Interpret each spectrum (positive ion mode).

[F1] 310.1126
84.0809,0.58(C5H10N+) 121.0284,1.00(C7H5O2+) 130.0499,0.33(C5H8NO3+) 130.0864,0.31(C6H12NO2+) 167.0341,0.78(C8H7O4+) 179.0340,0.34(C9H7O4+)
188.0742,0.38 197.0443,0.49(C9H9O5+) 274.0919,0.89(C11H16NO7+ (2 H2O lost)) 292.1024,0.46(C11H18NO8+ (H2O lost))
-> Tentatively N-acetylneuraminate, CC(=O)NC1C(O)CC(O)(C(=O)O)OC1C(O)C(O)CO (C11H19NO9, [M+H]+). Estimated probability 0.65. Observed at 19 s.
Structure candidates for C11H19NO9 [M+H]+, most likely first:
- N-acetylneuraminate, CC(=O)NC1C(O)CC(O)(C(=O)O)OC1C(O)C(O)CO, p=65%
- Aceneuramic acid, CC(=O)NC(C(O)CC(=O)C(=O)O)C(O)C(O)C(O)CO, p=6%
- none of these, p=29%

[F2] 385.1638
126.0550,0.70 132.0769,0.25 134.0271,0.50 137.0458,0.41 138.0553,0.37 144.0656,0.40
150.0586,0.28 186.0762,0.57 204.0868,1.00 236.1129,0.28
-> Low-mass fragments fit 144.0656 C6H10NO3+, 138.0553 C7H8NO2+, 137.0458 C5H5N4O+, 126.0550 C6H8NO2+. Observed at 21 s.

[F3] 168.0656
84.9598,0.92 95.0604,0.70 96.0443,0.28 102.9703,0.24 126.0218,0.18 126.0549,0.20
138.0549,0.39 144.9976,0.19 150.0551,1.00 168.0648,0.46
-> Composition C8H10NO3+; not identified further. May be an in-source fragment. Observed at 21 s.

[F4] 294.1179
84.0445,0.10(C4H6NO+) 88.0394,0.15(C3H6NO2+) 126.0549,0.30(C6H8NO2+) 138.0550,1.00(C7H8NO2+) 144.0655,0.22(C6H10NO3+) 144.1019,0.17(C7H14NO2+)
168.0656,0.21(C8H10NO3+) 186.0761,0.15(C8H12NO4+) 230.1387,0.08 276.1438,0.10
-> Tentatively N-Acetylmuramic Acid, CC(=O)NC1C(O)OC(CO)C(O)C1OC(C)C(=O)O (C11H19NO8, [M+H]+). Class: Organooxygen compounds. Estimated probability 0.62. Observed at 22 s.
Structure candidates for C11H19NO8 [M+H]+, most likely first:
- N-Acetylmuramic Acid, CC(=O)NC1C(O)OC(CO)C(O)C1OC(C)C(=O)O, p=69%
- none of these, p=31%

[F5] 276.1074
70.0655,0.26(C4H8N+) 72.0811,0.23(C4H10N+) 86.0965,0.32(C5H12N+) 112.0757,0.28(C6H10NO+) 126.0549,0.31(C6H8NO2+) 131.0815,0.23
138.0550,1.00(C7H8NO2+) 143.1179,0.41 144.0655,0.21(C6H10NO3+) 168.0656,0.18(C8H10NO3+)
-> Tentatively N-Acetylmuramic Acid, CC(=O)NC1C(O)OC(CO)C(O)C1OC(C)C(=O)O (C11H19NO8, [M+H-H2O]+). Estimated probability 0.59. Observed at 24 s.
Structure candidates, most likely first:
- N-Acetylmuramic Acid, CC(=O)NC1C(O)OC(CO)C(O)C1OC(C)C(=O)O as [M+H-H2O]+, p=66%
- CC(O)=NC1C2OCC(O2)C(O)C1OC(C)C(=O)O as [M+H]+, p=18%
- none of these, p=16%

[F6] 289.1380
60.0448,0.81(C2H6NO+) 70.0654,0.26(C4H8N+) 72.0810,0.29(C4H10N+) 84.0809,0.46(C5H10N+) 86.0602,0.23(C4H8NO+) 86.0965,0.54(C5H12N+)
116.0706,0.24(C5H10NO2+) 177.0871,0.61(C6H13N2O4+) 271.1279,0.26(C12H19N2O5+ (H2O lost)) 289.1396,1.00(C12H21N2O6+ precursor)
-> Tentative composition C12H21N2O6+. Estimated probability 0.78. Observed at 24 s.

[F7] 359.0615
70.0654,0.21(C4H8N+) 72.0810,0.22(C4H10N+) 81.0336,1.00(C5H5O+) 84.0809,0.24(C5H10N+) 86.0965,0.32(C5H12N+) 130.0498,0.19(C5H8NO3+)
147.0764,0.30(C5H11N2O3+) 150.0774,0.41 215.0081,0.52 359.0611,0.25(C11H17N2NaO8P+ precursor)
-> [M+Na]+ of C11H17N2O8P; a weak lead is COP(=O)(O)OCC1OC(n2cc(C)c(=O)[nH]c2=O)CC1O or something close to it. Estimated probability 0.52. Observed at 25 s.
Structure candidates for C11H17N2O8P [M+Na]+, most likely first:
- COP(=O)(O)OCC1OC(n2cc(C)c(=O)[nH]c2=O)CC1O, p=20%
- Cc1cn(C2CC(O)C(COCP(=O)(O)O)O2)c(=O)[nH]c1=O, p=8%
- Cc1cn(C2CC(O)C(C)(OCP(=O)(O)O)O2)c(=O)[nH]c1=O, p=4%
- none of these, p=68%

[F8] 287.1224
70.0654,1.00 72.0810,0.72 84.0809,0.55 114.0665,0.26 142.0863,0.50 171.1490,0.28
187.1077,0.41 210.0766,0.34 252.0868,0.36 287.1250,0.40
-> Low-mass fragments fit 142.0863 C7H12NO2+, 84.0809 C5H10N+, 72.0810 C4H10N+, 70.0654 C4H8N+. Commonly read as 84.0809 (lysine or pipecolate immonium), 70.0654 (proline immonium), though other structures fit. Tentative formulas, best first: C12H19N2O6+ (score 0.47, explains 87%). Observed at 26 s.

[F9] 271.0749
70.0654,0.30(C4H8N+) 84.0808,0.21(C5H10N+) 112.0507,0.25 127.0390,0.34(C6H7O3+) 127.0866,0.25(C6H11N2O+) 136.0618,0.17
152.0706,1.00(C8H10NO2+) 176.0943,0.28(C10H12N2O+•) 227.0848,0.18(C10H15N2O2S+ (CO2 lost)) 271.0749,0.40(C11H15N2O4S+ precursor)
-> Ion C11H15N2O4S+, likely [M+H]+ of C11H14N2O4S; structure open. This scan alone may not settle the call. Estimated probability 0.73. Observed at 27 s.
Structure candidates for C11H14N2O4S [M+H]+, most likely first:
- Cc1ncc(CO)c(C2NC(C(=O)O)CS2)c1O, p=17%
- Cc1ncc(CO)c(C=NC(CS)C(=O)O)c1O (in silico), p=3%
- none of these, p=80%

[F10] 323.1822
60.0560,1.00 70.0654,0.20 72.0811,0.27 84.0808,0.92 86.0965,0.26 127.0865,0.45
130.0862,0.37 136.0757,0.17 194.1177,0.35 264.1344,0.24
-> Low-mass fragments fit 130.0862 C6H12NO2+, 127.0865 C6H11N2O+, 86.0965 C5H12N+, 84.0808 C5H10N+, 72.0811 C4H10N+, 70.0654 C4H8N+. Commonly read as 86.0965 (leucine or isoleucine immonium), 84.0808 (lysine or pipecolate immonium), 70.0654 (proline immonium), though other structures fit. Tentative formulas, best first: C14H23N6O3+ (score 0.18, explains 96%). Observed at 27 s.

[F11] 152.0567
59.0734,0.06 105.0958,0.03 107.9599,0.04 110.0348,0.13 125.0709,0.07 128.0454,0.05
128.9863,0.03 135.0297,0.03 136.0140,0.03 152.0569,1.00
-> Composition C5H6N5O+; not identified further. Observed at 27 s.

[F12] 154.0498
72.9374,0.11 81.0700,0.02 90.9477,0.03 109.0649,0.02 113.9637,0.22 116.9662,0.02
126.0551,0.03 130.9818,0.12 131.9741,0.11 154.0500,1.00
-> Likely inorganic or metal-containing ion. Estimated probability 0.80. Observed at 31 s.

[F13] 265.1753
84.0809,0.10(C5H10N+) 86.0964,0.08(C5H12N+) 90.0550,0.56(C3H8NO2+) 116.0342,0.07(C4H6NO3+) 122.0713,1.00 144.0477,0.25
150.0775,0.06 184.0967,0.18(C9H14NO3+ (C2H11NO2 lost)) 202.1073,0.27(C9H16NO4+ (C2H9NO lost)) 220.1181,0.89(C9H18NO5+ (C2H7N lost))
-> Ion C11H25N2O5+, likely [M+NH4]+ of C11H21NO5; structure open. Estimated probability 0.82. Observed at 33 s.
Structure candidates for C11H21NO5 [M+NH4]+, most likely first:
- CCOC(=O)CCNC(=O)C(O)C(C)(C)CO, p=17%
- CCOCC(C)(C)C(O)C(=O)NCCC(=O)O, p=4%
- none of these, p=79%

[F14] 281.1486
72.0810,1.00(C4H10N+) 84.0809,0.27(C5H10N+) 86.0965,0.17(C5H12N+) 120.0808,0.30(C8H10N+) 122.0713,0.28 123.0791,0.71
129.1024,0.17(C6H13N2O+) 136.0757,0.81(C8H10NO+) 173.1288,0.17(C8H17N2O2+) 281.1501,0.45(C14H21N2O4+ precursor)
-> [M+H]+ of C14H20N2O4; a weak lead is Val-Tyr, CC(C)C(N)C(=O)NC(Cc1ccc(O)cc1)C(=O)O or something close to it. Class: Carboxylic acids and derivatives. Estimated probability 0.70. Observed at 33 s.
Structure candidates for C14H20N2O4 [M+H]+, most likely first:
- Val-Tyr, CC(C)C(N)C(=O)NC(Cc1ccc(O)cc1)C(=O)O, p=70%
- none of these, p=30%

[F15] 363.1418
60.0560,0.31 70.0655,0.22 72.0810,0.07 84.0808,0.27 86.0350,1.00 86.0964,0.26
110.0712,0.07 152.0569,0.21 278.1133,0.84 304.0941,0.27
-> Low-mass fragments fit 110.0712 C5H8N3+, 86.0964 C5H12N+, 84.0808 C5H10N+, 72.0810 C4H10N+, 70.0655 C4H8N+. Commonly read as 86.0964 (leucine or isoleucine immonium), 84.0808 (lysine or pipecolate immonium), 70.0655 (proline immonium), though other structures fit. Observed at 36 s.

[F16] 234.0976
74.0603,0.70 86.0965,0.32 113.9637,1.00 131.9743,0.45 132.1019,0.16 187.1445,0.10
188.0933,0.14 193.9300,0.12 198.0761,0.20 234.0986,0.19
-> Tentative composition C9H16NO6+. This scan alone may not settle the call. Observed at 38 s.

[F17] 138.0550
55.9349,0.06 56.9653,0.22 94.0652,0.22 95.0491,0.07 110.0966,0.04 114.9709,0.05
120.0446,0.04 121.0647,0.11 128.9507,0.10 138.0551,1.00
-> Composition C7H8NO2+; not identified further. Observed at 38 s.

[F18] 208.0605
84.9598,0.22 102.9701,0.06 125.9864,0.02 143.9971,0.10 149.0597,0.07(C9H9O2+ (CHNO2 lost)) 162.0550,1.00(C9H8NO2+ (CH2O2 lost))
163.0587,0.04 184.9696,0.05 190.0500,0.06(C10H8NO3+ (H2O lost)) 208.0605,0.05(C10H10NO4+ precursor)
-> Ion C10H10NO4+, likely [M+H]+ of C10H9NO4; structure open. Estimated probability 0.89. Observed at 38 s.

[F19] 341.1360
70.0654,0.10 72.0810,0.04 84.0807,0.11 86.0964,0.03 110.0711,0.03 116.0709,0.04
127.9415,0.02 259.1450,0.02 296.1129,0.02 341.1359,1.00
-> Low-mass fragments fit 116.0709 C5H10NO2+, 110.0711 C5H8N3+, 86.0964 C5H12N+, 84.0807 C5H10N+, 72.0810 C4H10N+, 70.0654 C4H8N+. Commonly read as 110.0711 (histidine immonium), 86.0964 (leucine or isoleucine immonium), 84.0807 (lysine or pipecolate immonium), though other structures fit. Observed at 40 s.

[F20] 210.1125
87.0442,0.35(C4H7O2+) 120.0808,0.14(C8H10N+ (C3H6O3 lost)) 124.0758,0.47(C7H10NO+ (C4H6O2 lost)) 148.9774,0.17 156.1154,0.84 186.9673,0.68
187.9172,0.16 192.1023,0.27(C11H14NO2+ (H2O lost)) 205.9277,0.15 210.1123,1.00(C11H16NO3+ precursor)
-> Tentative composition C11H16NO3+. Estimated probability 0.70. Observed at 44 s.

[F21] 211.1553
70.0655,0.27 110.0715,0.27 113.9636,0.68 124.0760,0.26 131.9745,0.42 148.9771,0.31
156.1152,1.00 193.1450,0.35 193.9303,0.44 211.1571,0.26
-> Tentative composition C10H19N4O+. This scan alone may not settle the call. Much of the strong signal is not assigned to this ion. Observed at 44 s.

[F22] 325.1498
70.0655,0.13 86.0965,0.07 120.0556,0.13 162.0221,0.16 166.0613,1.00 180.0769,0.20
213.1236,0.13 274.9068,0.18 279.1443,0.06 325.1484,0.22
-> Low-mass fragments fit 120.0556 C6H6N3+, 86.0965 C5H12N+, 70.0655 C4H8N+. Tentative formulas, best first: C14H21N4O5+ (score 0.31, explains 79%). Observed at 47 s.

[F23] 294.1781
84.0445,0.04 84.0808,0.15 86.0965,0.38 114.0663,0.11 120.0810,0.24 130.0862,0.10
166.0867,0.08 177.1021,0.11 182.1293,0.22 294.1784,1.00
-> Low-mass fragments fit 130.0862 C6H12NO2+, 114.0663 C4H8N3O+, 86.0965 C5H12N+, 84.0808 C5H10N+, 84.0445 C4H6NO+. Commonly read as 86.0965 (leucine or isoleucine immonium), 84.0808 (lysine or pipecolate immonium), though other structures fit. Observed at 56 s.

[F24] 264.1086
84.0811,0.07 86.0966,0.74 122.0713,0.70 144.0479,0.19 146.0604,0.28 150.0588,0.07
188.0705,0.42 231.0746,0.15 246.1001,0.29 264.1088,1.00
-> Tentative formulas, best first: C11H14N5O3+ (score 0.68, explains 63%). The first would be C11H13N5O3 as [M+H]+. Assuming C11H14N5O3+: fragment formulas: 146.0604 C9H8NO+, 122.0713 C6H8N3+, 84.0811 C5H10N+. Observed at 57 s.

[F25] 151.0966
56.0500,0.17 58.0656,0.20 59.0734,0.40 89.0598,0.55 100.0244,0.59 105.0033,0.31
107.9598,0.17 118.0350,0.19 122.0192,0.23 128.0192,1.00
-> Composition C6H15O4+; not identified further. Much of the strong signal is not assigned to this ion. Observed at 59 s.

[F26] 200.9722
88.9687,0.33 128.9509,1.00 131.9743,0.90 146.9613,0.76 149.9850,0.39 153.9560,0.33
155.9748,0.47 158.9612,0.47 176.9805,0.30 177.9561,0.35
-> Reads as iron adduct ion (FeC5H7NO4+). This scan alone may not settle the call. Estimated probability 0.95. Observed at 61 s.

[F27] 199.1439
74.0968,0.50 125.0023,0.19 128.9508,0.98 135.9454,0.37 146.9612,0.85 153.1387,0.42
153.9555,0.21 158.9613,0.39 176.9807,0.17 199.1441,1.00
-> Tentative composition C10H19N2O2+. Another ion of the same compound would help confirm this. Much of the strong signal is not assigned to this ion. Observed at 62 s.

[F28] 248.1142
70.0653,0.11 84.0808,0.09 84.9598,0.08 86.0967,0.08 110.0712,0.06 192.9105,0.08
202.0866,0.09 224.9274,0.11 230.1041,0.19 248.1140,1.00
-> Tentative composition C10H18NO6+. This scan alone may not settle the call. Observed at 63 s.

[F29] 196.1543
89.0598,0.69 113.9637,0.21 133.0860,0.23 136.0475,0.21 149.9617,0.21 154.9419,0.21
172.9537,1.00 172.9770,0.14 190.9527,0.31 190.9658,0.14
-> Tentative composition C8H22NO4+. This spectrum alone may not be enough to confirm it. Much of the strong signal is not assigned to this ion. Observed at 76 s.

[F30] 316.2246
70.0655,0.07(C4H8N+) 72.0811,1.00(C4H10N+) 84.0810,0.06(C5H10N+) 86.0965,0.34(C5H12N+) 116.0704,0.13(C5H10NO2+) 149.0602,0.13(C9H9O2+)
171.1494,0.62(C9H19N2O+) 185.0410,0.04 199.1451,0.27(C10H19N2O2+) 243.0671,0.04
-> [M+H]+ of C15H29N3O4; a weak lead is CC(C)C(N)C(=O)NC(C(=O)NC(C(=O)O)C(C)C)C(C)C or something close to it. Estimated probability 0.70. Observed at 102 s.
Structure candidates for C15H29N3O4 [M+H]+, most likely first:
- CC(C)C(N)C(=O)NC(C(=O)NC(C(=O)O)C(C)C)C(C)C, p=70%
- none of these, p=30%
